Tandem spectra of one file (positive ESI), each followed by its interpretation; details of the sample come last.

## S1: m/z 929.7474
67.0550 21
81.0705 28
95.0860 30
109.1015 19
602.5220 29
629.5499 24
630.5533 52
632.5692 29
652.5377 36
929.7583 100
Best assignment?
Fragments with one fitting formula: 109.1015 C8H13+, 95.0860 C7H11+, 81.0705 C6H9+, 67.0550 C5H7+. No formula scored well. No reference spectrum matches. Collision energy 25.

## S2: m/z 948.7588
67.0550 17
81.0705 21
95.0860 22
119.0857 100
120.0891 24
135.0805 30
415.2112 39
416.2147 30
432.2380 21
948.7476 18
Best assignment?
Fragments with one fitting formula: 95.0860 C7H11+, 81.0705 C6H9+, 67.0550 C5H7+. No formula scored well. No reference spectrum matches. Collision energy 25.

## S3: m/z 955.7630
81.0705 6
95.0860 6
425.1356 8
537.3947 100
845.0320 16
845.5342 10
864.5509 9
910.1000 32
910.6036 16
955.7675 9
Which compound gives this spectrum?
Fragments with one fitting formula: 95.0860 C7H11+, 81.0705 C6H9+. No formula scored well. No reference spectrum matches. Collision energy 25.

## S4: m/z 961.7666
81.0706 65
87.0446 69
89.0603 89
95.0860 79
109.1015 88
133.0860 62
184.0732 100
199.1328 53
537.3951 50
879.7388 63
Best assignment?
Fragments with one fitting formula: 109.1015 C8H13+, 95.0860 C7H11+, 89.0603 C4H9O2+, 87.0446 C4H7O2+, 81.0706 C6H9+. Commonly read as 89.0603 (polyethylene glycol unit), though other structures fit. No formula scored well. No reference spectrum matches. Collision energy 25.

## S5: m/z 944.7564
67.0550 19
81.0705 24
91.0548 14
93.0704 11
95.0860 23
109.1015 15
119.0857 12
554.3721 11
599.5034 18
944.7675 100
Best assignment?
Fragments with one fitting formula: 109.1015 C8H13+, 95.0860 C7H11+, 93.0704 C7H9+, 91.0548 C7H7+, 81.0705 C6H9+, 67.0550 C5H7+. Commonly read as 91.0548 (benzyl or tropylium), though other structures fit. No formula scored well. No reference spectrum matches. Collision energy 25.

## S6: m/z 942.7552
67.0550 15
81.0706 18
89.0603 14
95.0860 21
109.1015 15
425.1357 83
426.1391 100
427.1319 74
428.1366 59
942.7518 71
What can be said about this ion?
Ion formula probably C61H100NO6+. This spectrum alone may not be enough to confirm it. Collision energy 25.

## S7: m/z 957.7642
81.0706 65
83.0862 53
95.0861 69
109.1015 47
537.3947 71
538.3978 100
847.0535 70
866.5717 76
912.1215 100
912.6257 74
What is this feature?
Fragments with one fitting formula: 109.1015 C8H13+, 95.0861 C7H11+, 83.0862 C6H11+, 81.0706 C6H9+. No formula scored well. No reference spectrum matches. Collision energy 25.

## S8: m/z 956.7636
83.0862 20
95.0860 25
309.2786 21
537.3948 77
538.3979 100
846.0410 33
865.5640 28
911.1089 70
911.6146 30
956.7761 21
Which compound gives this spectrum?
Fragments with one fitting formula: 95.0860 C7H11+, 83.0862 C6H11+. No formula scored well. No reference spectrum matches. Collision energy 25.

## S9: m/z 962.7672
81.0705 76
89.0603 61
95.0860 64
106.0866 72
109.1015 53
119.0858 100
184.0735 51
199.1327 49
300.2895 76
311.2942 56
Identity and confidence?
Fragments with one fitting formula: 109.1015 C8H13+, 106.0866 C4H12NO2+, 95.0860 C7H11+, 89.0603 C4H9O2+, 81.0705 C6H9+. Commonly read as 89.0603 (polyethylene glycol unit), though other structures fit. No formula scored well. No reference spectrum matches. Collision energy 25.

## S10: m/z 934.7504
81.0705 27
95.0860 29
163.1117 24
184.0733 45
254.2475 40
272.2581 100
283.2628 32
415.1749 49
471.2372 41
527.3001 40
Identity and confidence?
Fragments with one fitting formula: 95.0860 C7H11+, 81.0705 C6H9+. No formula scored well. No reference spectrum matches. Collision energy 25.

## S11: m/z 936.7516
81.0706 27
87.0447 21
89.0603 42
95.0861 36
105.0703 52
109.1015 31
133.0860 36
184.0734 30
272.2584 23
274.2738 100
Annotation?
Fragments with one fitting formula: 109.1015 C8H13+, 105.0703 C8H9+, 95.0861 C7H11+, 89.0603 C4H9O2+, 87.0447 C4H7O2+, 81.0706 C6H9+. Commonly read as 89.0603 (polyethylene glycol unit), though other structures fit. No formula scored well. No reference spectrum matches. Collision energy 25.

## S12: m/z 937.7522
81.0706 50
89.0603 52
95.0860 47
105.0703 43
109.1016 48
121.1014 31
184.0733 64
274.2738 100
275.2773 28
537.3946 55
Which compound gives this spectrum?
Fragments with one fitting formula: 109.1016 C8H13+, 105.0703 C8H9+, 95.0860 C7H11+, 89.0603 C4H9O2+, 81.0706 C6H9+. Commonly read as 89.0603 (polyethylene glycol unit), though other structures fit. No formula scored well. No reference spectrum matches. Collision energy 25.

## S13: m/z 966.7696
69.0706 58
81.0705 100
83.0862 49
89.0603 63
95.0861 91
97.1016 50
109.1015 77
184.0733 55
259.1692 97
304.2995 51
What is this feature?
Fragments with one fitting formula: 109.1015 C8H13+, 97.1016 C7H13+, 95.0861 C7H11+, 89.0603 C4H9O2+, 83.0862 C6H11+, 81.0705 C6H9+, 69.0706 C5H9+. Commonly read as 89.0603 (polyethylene glycol unit), though other structures fit. No formula scored well. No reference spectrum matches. Collision energy 25.

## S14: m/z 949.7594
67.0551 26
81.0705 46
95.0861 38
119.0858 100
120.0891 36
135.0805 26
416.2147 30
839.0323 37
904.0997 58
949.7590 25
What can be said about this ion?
Fragments with one fitting formula: 95.0861 C7H11+, 81.0705 C6H9+, 67.0551 C5H7+. No formula scored well. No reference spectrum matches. Collision energy 25.

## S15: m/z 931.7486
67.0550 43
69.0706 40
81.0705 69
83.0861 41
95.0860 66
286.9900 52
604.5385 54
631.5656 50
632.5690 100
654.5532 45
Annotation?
Fragments with one fitting formula: 95.0860 C7H11+, 83.0861 C6H11+, 81.0705 C6H9+, 69.0706 C5H9+, 67.0550 C5H7+. No formula scored well. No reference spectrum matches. Collision energy 25.

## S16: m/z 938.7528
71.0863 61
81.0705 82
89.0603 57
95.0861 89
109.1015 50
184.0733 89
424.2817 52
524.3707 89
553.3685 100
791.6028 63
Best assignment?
Fragments with one fitting formula: 109.1015 C8H13+, 95.0861 C7H11+, 89.0603 C4H9O2+, 81.0705 C6H9+, 71.0863 C5H11+. Commonly read as 89.0603 (polyethylene glycol unit), though other structures fit. No formula scored well. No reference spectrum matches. Collision energy 25.

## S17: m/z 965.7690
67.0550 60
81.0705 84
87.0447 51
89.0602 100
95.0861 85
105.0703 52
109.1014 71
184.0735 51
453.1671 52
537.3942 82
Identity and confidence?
Fragments with one fitting formula: 105.0703 C8H9+, 95.0861 C7H11+, 89.0602 C4H9O2+, 87.0447 C4H7O2+, 81.0705 C6H9+, 67.0550 C5H7+. Commonly read as 89.0602 (polyethylene glycol unit), though other structures fit. No formula scored well. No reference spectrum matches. Collision energy 25.

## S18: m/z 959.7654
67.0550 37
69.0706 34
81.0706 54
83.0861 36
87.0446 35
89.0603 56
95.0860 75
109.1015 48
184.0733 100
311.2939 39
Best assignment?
Fragments with one fitting formula: 109.1015 C8H13+, 95.0860 C7H11+, 89.0603 C4H9O2+, 87.0446 C4H7O2+, 83.0861 C6H11+, 81.0706 C6H9+, 69.0706 C5H9+, 67.0550 C5H7+. Commonly read as 89.0603 (polyethylene glycol unit), though other structures fit. No formula scored well. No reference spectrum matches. Collision energy 25.

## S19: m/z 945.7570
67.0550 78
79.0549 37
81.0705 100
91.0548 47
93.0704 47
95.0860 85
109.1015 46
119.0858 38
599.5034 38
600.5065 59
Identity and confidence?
Fragments with one fitting formula: 109.1015 C8H13+, 95.0860 C7H11+, 93.0704 C7H9+, 91.0548 C7H7+, 81.0705 C6H9+, 79.0549 C6H7+, 67.0550 C5H7+. Commonly read as 91.0548 (benzyl or tropylium), though other structures fit. No formula scored well. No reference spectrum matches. Collision energy 25.

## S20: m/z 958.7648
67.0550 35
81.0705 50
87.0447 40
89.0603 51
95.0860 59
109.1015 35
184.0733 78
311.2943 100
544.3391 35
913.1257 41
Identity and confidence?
Fragments with one fitting formula: 109.1015 C8H13+, 95.0860 C7H11+, 89.0603 C4H9O2+, 87.0447 C4H7O2+, 81.0705 C6H9+, 67.0550 C5H7+. Commonly read as 89.0603 (polyethylene glycol unit), though other structures fit. No formula scored well. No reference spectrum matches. Collision energy 25.

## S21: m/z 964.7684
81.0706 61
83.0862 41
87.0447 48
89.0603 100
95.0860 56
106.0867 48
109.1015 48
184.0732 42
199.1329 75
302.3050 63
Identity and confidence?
Fragments with one fitting formula: 109.1015 C8H13+, 106.0867 C4H12NO2+, 95.0860 C7H11+, 89.0603 C4H9O2+, 87.0447 C4H7O2+, 83.0862 C6H11+, 81.0706 C6H9+. Commonly read as 89.0603 (polyethylene glycol unit), though other structures fit. No formula scored well. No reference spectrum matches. Collision energy 25.

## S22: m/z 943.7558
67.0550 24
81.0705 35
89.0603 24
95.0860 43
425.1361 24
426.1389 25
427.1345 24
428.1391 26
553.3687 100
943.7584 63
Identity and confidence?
Fragments with one fitting formula: 95.0860 C7H11+, 89.0603 C4H9O2+, 81.0705 C6H9+, 67.0550 C5H7+. Commonly read as 89.0603 (polyethylene glycol unit), though other structures fit. No formula scored well. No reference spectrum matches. Collision energy 25.

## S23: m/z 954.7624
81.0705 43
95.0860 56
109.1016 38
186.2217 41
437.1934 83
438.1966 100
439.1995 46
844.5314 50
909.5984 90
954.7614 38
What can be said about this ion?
Fragments with one fitting formula: 109.1016 C8H13+, 95.0860 C7H11+, 81.0705 C6H9+. No formula scored well. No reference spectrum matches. Collision energy 25.

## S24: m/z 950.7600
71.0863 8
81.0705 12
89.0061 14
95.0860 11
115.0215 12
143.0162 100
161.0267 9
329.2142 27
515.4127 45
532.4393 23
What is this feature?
Fragments with one fitting formula: 95.0860 C7H11+, 81.0705 C6H9+, 71.0863 C5H11+. No formula scored well. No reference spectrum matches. Collision energy 25.

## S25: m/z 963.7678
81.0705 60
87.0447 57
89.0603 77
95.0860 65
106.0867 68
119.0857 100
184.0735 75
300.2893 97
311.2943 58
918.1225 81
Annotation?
Fragments with one fitting formula: 106.0867 C4H12NO2+, 95.0860 C7H11+, 89.0603 C4H9O2+, 87.0447 C4H7O2+, 81.0705 C6H9+. Commonly read as 89.0603 (polyethylene glycol unit), though other structures fit. No formula scored well. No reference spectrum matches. Collision energy 25.

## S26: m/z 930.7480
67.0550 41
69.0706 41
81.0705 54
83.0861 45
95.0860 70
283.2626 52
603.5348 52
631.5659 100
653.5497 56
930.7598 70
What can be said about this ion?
Fragments with one fitting formula: 95.0860 C7H11+, 83.0861 C6H11+, 81.0705 C6H9+, 69.0706 C5H9+, 67.0550 C5H7+. No formula scored well. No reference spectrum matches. Collision energy 25.

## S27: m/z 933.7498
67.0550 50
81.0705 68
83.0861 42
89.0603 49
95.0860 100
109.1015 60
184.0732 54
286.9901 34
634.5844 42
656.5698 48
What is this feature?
Fragments with one fitting formula: 109.1015 C8H13+, 95.0860 C7H11+, 89.0603 C4H9O2+, 83.0861 C6H11+, 81.0705 C6H9+, 67.0550 C5H7+. Commonly read as 89.0603 (polyethylene glycol unit), though other structures fit. No formula scored well. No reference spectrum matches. Collision energy 25.

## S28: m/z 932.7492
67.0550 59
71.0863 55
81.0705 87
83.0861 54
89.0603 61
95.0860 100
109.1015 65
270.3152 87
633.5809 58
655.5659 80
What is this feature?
Fragments with one fitting formula: 109.1015 C8H13+, 95.0860 C7H11+, 89.0603 C4H9O2+, 83.0861 C6H11+, 81.0705 C6H9+, 71.0863 C5H11+, 67.0550 C5H7+. Commonly read as 89.0603 (polyethylene glycol unit), though other structures fit. No formula scored well. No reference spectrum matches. Collision energy 25.

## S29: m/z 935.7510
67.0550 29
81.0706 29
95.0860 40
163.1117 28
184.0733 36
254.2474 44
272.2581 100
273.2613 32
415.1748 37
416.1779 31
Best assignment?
Fragments with one fitting formula: 95.0860 C7H11+, 81.0706 C6H9+, 67.0550 C5H7+. No formula scored well. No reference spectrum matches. Collision energy 25.

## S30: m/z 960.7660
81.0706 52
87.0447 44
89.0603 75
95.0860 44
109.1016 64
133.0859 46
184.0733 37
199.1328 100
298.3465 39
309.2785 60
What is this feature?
Fragments with one fitting formula: 109.1016 C8H13+, 95.0860 C7H11+, 89.0603 C4H9O2+, 87.0447 C4H7O2+, 81.0706 C6H9+. Commonly read as 89.0603 (polyethylene glycol unit), though other structures fit. No formula scored well. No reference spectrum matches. Collision energy 25.

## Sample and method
Sample origin: Mus musculus
Instrument: Thermo Q Exactive Plus Orbitrap
Sample: material: liver; time: 12 weeks; treatment: 500 nm polystyrene microplastic; dose: 100 mg/kg body weight weekly; sample source: Liver; chromatography: None (Direct infusion)
Project: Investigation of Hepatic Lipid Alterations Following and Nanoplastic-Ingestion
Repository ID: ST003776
